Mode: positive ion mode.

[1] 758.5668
496.415 100 C26H59NO5P+
502.398 73 C28H57NO4P+
478.396 41
497.418 31
503.391 28
575.538 27 C38H71O3+ loss of C4H10NO5P
520.358 22
479.428 12
576.540 11
521.356 7 C27H54O7P+
498.388 7 C25H57NO6P+
504.339 5
574.576 4
698.590 4
577.468 3
Ion formula probably C42H81NO8P+. This scan alone may not settle the call. Eluted at 13.4 min.

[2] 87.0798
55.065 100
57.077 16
Ion formula probably C5H11O+. This scan alone may not settle the call. Some main peaks are unassigned, so the spectrum may be mixed. Eluted at 13.4 min.

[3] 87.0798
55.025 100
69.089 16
Ion formula probably C5H11O+. This scan alone may not settle the call. Some main peaks are unassigned, so the spectrum may be mixed. Eluted at 13.4 min.

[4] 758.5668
496.388 100
502.376 70
478.416 40
497.379 28
575.578 25 C39H75O2+ loss of C3H6NO6P
503.370 21
520.368 19
479.396 12
576.579 10
521.312 7
498.340 6
504.347 4 C26H51NO6P+
574.620 4
A weak lead: PC 34:2, C42H80NO8P, [M+H]+. This scan alone may not settle the call. Eluted at 13.4 min.

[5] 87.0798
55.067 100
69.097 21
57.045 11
Ion formula C5H11O+; adduct and structure open. This scan alone may not settle the call. Some main peaks are unassigned, so the spectrum may be mixed. Eluted at 13.4 min.

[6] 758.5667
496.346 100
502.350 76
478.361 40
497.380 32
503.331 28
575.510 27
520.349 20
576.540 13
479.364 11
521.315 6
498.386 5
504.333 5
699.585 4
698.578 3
Ion formula probably C42H81NO8P+. This scan alone may not settle the call. Eluted at 13.4 min.

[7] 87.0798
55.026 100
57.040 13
Ion formula probably C5H11O+. This scan alone may not settle the call. Some main peaks are unassigned, so the spectrum may be mixed. Eluted at 13.4 min.

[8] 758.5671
496.390 100 C29H55NO3P+
502.372 72
478.387 38 C29H52NO4+
497.386 31
575.549 26 C35H76O3P+ loss of C7H5NO5
503.339 25
520.358 19
576.541 11
479.389 11
521.330 7
498.369 6 C28H53NO4P+
504.333 5
574.525 4
Ion formula probably C42H81NO8P+. Eluted at 13.4 min.

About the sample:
Organism: Homo sapiens
MS platform: LTQ Orbitrap Velos (Thermo Scientific)
Sample: material: maternal plasma
Title: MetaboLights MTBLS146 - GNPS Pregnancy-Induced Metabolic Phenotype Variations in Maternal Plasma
